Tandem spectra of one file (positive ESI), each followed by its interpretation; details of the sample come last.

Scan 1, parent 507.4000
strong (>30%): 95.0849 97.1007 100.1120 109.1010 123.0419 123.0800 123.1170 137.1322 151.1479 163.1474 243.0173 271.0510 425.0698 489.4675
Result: By mass alone: 163.1474 C12H19+, 151.1479 C11H19+, 137.1322 C10H17+, 123.1170 C9H15+, 109.1010 C8H13+, 100.1120 C6H14N+, 97.1007 C7H13+, 95.0849 C7H11+. Formula: undetermined. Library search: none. RT 5034 s.

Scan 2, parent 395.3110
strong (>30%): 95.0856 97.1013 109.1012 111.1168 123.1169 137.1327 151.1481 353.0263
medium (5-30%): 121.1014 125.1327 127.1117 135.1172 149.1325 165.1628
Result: By mass alone: 151.1481 C11H19+, 149.1325 C11H17+, 137.1327 C10H17+, 135.1172 C10H15+, 127.1117 C8H15O+, 125.1327 C9H17+, 123.1169 C9H15+, 121.1014 C9H13+, 111.1168 C8H15+, 109.1012 C8H13+, 97.1013 C7H13+, 95.0856 C7H11+. Formula: undetermined. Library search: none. RT 5040 s.

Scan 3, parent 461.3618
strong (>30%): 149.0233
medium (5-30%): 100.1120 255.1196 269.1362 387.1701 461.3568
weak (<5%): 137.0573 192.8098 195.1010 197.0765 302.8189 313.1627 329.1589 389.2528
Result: Best ion formula, uncertain: C29H49O4+. The call may need more than this one scan. (p = 0.51). RT 5054 s.
Assigned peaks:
  149.0233 C8H5O3+
  195.1010 C11H15O3+

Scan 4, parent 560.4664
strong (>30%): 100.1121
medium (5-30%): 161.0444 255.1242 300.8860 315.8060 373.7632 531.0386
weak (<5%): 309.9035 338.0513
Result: Best ion formula, uncertain: C35H62NO4+. (p = 0.72). RT 5056 s.
Assigned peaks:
  100.1121 C6H14N+

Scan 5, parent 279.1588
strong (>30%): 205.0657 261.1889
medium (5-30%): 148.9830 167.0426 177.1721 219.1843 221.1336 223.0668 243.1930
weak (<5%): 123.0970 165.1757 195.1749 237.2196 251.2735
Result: The ion is C16H23O4+. A better scan would help confirm this. Some main peaks are unassigned, so the spectrum may be mixed. RT 5059 s.

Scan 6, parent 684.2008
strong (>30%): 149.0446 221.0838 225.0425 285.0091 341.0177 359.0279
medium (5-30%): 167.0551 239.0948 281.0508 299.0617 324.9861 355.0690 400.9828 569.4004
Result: By mass alone: 149.0446 C5H9O5+. Formula: undetermined. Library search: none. RT 5065 s.

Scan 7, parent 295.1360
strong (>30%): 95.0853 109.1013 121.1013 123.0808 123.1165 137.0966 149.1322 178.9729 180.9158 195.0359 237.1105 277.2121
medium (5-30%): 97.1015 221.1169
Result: Likely siloxane background ion. A better scan would help confirm this. (p = 0.93). RT 5072 s.

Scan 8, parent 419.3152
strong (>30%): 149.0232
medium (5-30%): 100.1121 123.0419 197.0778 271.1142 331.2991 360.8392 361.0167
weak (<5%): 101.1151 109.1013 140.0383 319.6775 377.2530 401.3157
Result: [M+H]+ of C26H42O4; a weak lead is Diisononyl phthalate, CC(C)CCCCCCOC(=O)c1ccccc1C(=O)OCCCCCCC(C)C or something close to it. (p = 0.55). RT 5075 s.
Chance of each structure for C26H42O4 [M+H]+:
  Diisononyl phthalate, CC(C)CCCCCCOC(=O)c1ccccc1C(=O)OCCCCCCC(C)C: 0.49
  other: 0.51
Assigned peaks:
  109.1013 C8H13+
  149.0232 C8H5O3+
  331.2991 C23H39O+ loss of C3H4O3

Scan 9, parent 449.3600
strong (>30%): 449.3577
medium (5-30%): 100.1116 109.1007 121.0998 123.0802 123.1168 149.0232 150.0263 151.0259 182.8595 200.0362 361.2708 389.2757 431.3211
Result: By mass alone: 123.1168 C9H15+, 109.1007 C8H13+, 100.1116 C6H14N+. Formula: undetermined. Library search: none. RT 5076 s.

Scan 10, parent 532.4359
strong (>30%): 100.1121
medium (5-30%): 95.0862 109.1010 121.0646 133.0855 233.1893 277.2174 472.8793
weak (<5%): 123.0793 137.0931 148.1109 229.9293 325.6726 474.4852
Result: Best ion formula, uncertain: C33H58NO4+. A better scan would help confirm this. (p = 0.74). RT 5087 s.
Assigned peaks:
  95.0862 C7H11+
  100.1121 C6H14N+
  109.1010 C8H13+
  121.0646 C8H9O+
  233.1893 C16H25O+
  277.2174 C18H29O2+

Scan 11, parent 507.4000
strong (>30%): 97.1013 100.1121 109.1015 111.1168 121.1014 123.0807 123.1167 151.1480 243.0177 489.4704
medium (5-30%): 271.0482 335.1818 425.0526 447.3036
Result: By mass alone: 151.1480 C11H19+, 123.1167 C9H15+, 123.0807 C8H11O+, 121.1014 C9H13+, 111.1168 C8H15+, 109.1015 C8H13+, 100.1121 C6H14N+, 97.1013 C7H13+. Formula: undetermined. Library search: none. RT 5094 s.

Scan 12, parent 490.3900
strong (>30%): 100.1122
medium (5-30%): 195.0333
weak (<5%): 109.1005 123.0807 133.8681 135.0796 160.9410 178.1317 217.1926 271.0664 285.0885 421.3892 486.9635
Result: Best ion formula, uncertain: C30H52NO4+. A better scan would help confirm this. (p = 0.72). RT 5103 s.
Assigned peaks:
  100.1122 C6H14N+
  109.1005 C8H13+
  123.0807 C8H11O+
  135.0796 C9H11O+

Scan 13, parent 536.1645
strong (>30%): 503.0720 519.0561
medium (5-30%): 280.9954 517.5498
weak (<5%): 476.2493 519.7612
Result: Likely siloxane background ion. A better scan would help confirm this. (p = 0.93). RT 5110 s.

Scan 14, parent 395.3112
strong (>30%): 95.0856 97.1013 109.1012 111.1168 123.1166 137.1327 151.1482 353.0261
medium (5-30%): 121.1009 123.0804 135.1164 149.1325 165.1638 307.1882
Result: By mass alone: 165.1638 C12H21+, 151.1482 C11H19+, 149.1325 C11H17+, 137.1327 C10H17+, 135.1164 C10H15+, 123.1166 C9H15+, 123.0804 C8H11O+, 121.1009 C9H13+, 111.1168 C8H15+, 109.1012 C8H13+, 97.1013 C7H13+, 95.0856 C7H11+. Formula: undetermined. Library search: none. RT 5112 s.

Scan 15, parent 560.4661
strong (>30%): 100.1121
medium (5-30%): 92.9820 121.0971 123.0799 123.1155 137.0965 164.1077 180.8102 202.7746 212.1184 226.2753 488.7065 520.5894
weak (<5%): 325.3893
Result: Best ion formula, uncertain: C35H62NO4+. A better scan would help confirm this. (p = 0.79). RT 5118 s.
Assigned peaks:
  100.1121 C6H14N+
  123.0799 C8H11O+
  137.0965 C9H13O+
  164.1077 C10H14NO+

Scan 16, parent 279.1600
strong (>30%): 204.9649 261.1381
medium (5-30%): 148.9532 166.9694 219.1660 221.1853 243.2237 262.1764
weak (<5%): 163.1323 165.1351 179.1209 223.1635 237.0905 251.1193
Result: Best ion formula, uncertain: C16H23O4+. A better scan would help confirm this. Some main peaks are unassigned, so the spectrum may be mixed. RT 5120 s.

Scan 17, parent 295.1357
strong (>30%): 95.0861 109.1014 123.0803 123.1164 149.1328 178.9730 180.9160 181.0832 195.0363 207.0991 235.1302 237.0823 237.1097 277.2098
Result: Likely siloxane background ion. A better scan would help confirm this. (p = 0.93). RT 5133 s.

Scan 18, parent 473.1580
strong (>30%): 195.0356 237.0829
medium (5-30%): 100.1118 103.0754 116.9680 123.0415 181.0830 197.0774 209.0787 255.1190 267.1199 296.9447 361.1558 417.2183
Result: By mass alone: 103.0754 C5H11O2+, 100.1118 C6H14N+. Formula: undetermined. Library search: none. RT 5135 s.

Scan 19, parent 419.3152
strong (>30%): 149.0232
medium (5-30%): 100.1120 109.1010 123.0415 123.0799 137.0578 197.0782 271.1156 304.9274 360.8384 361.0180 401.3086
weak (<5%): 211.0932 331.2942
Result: [M+H]+ of C26H42O4; a weak lead is Diisononyl phthalate, CC(C)CCCCCCOC(=O)c1ccccc1C(=O)OCCCCCCC(C)C or something close to it. (p = 0.55). RT 5136 s.
Chance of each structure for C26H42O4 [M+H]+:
  Diisononyl phthalate, CC(C)CCCCCCOC(=O)c1ccccc1C(=O)OCCCCCCC(C)C: 0.49
  other: 0.51
Assigned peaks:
  109.1010 C8H13+
  123.0799 C8H11O+
  149.0232 C8H5O3+

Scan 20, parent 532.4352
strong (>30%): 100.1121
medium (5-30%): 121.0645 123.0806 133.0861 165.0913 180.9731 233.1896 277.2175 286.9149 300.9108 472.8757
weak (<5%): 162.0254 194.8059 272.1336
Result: Best ion formula, uncertain: C33H58NO4+. A better scan would help confirm this. (p = 0.76). RT 5149 s.
Assigned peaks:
  100.1121 C6H14N+
  121.0645 C8H9O+
  123.0806 C8H11O+
  165.0913 C10H13O2+
  233.1896 C16H25O+
  277.2175 C18H29O2+

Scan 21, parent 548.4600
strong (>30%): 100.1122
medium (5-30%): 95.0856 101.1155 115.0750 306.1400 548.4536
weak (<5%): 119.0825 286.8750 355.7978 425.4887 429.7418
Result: By mass alone: 100.1122 C6H14N+, 95.0856 C7H11+. Formula: undetermined. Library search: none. RT 5158 s.

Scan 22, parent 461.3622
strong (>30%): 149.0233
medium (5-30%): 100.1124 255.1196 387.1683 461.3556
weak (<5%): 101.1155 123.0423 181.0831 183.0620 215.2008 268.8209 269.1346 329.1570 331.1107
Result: By mass alone: 100.1124 C6H14N+. Ranked ion formulas (unconfirmed): C29H49O4+ (score 0.16, explains 29%). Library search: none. RT 5177 s.

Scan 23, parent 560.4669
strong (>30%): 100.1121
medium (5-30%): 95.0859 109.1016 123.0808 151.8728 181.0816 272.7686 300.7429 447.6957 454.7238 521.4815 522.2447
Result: Best ion formula, uncertain: C35H62NO4+. A better scan would help confirm this. (p = 0.80). RT 5180 s.
Assigned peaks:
  95.0859 C7H11+
  100.1121 C6H14N+
  109.1016 C8H13+
  123.0808 C8H11O+

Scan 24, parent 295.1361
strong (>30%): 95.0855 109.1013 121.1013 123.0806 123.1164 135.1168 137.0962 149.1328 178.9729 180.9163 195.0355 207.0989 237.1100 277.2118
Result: Likely siloxane background ion. A better scan would help confirm this. (p = 0.93). RT 5195 s.

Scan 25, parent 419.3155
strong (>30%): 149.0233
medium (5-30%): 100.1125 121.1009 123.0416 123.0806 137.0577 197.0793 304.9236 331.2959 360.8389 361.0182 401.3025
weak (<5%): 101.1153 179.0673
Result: [M+H]+ of C26H42O4; a weak lead is Diisononyl phthalate, CC(C)CCCCCCOC(=O)c1ccccc1C(=O)OCCCCCCC(C)C or something close to it. (p = 0.55). RT 5198 s.
Chance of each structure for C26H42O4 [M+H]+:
  Diisononyl phthalate, CC(C)CCCCCCOC(=O)c1ccccc1C(=O)OCCCCCCC(C)C: 0.50
  other: 0.50
Assigned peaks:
  121.1009 C9H13+
  123.0806 C8H11O+
  149.0233 C8H5O3+

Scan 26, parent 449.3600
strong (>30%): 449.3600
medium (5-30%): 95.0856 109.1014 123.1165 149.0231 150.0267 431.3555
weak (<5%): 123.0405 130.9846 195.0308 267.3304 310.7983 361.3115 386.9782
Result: By mass alone: 123.1165 C9H15+, 109.1014 C8H13+, 95.0856 C7H11+. Formula: undetermined. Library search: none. RT 5199 s.

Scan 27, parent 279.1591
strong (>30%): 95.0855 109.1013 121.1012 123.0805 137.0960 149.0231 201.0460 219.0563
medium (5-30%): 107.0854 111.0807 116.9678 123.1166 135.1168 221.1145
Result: Ion C16H23O4+, likely [M+H]+ of C16H22O4; structure open. Class: Benzene and substituted derivatives. (p = 0.84). RT 5202 s.
Chance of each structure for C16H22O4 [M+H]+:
  Dibutyl phthalate, CCCCOC(=O)c1ccccc1C(=O)OCCCC: 0.20
  Diisobutyl phthalate, CC(C)COC(=O)c1ccccc1C(=O)OCC(C)C: 0.08
  MEHP, CCCCC(CC)COC(=O)c1ccccc1C(=O)O: 0.05
  Octyl hydrogen phthalate, CCCCCCCCOC(=O)c1ccccc1C(=O)O: 0.04
  other: 0.63
Assigned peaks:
  95.0855 C7H11+
  107.0854 C8H11+
  109.1013 C8H13+
  111.0807 C7H11O+
  121.1012 C9H13+
  123.0805 C8H11O+
  123.1166 C9H15+
  135.1168 C10H15+
  137.0960 C9H13O+
  149.0231 C8H5O3+

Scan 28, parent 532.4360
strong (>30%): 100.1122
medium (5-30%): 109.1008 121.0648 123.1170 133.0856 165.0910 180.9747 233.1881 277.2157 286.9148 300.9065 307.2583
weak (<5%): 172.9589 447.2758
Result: Best ion formula, uncertain: C33H58NO4+. A better scan would help confirm this. (p = 0.73). RT 5211 s.
Assigned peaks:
  100.1122 C6H14N+
  109.1008 C8H13+
  121.0648 C8H9O+
  123.1170 C9H15+
  165.0910 C10H13O2+
  277.2157 C18H29O2+

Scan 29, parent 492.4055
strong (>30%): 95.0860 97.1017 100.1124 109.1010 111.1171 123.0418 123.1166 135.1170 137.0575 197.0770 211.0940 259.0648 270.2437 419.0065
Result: By mass alone: 135.1170 C10H15+, 123.1166 C9H15+, 111.1171 C8H15+, 109.1010 C8H13+, 100.1124 C6H14N+, 97.1017 C7H13+, 95.0860 C7H11+. Formula: undetermined. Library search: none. RT 5215 s.

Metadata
Species: Mus musculus
Mass spectrometer: LTQ Orbitrap Velos
Preparation in this study: MPLEx chloroform/methanol extraction of homogenized lung; lipid (organic) phase analyzed by LC-MS/MS on LTQ Orbitrap Velos, positive mode.
Sample: method: lipidomics LC-MS/MS positive mode, LTQ Orbitrap Velos; time: 4 days; material: lung
Dataset: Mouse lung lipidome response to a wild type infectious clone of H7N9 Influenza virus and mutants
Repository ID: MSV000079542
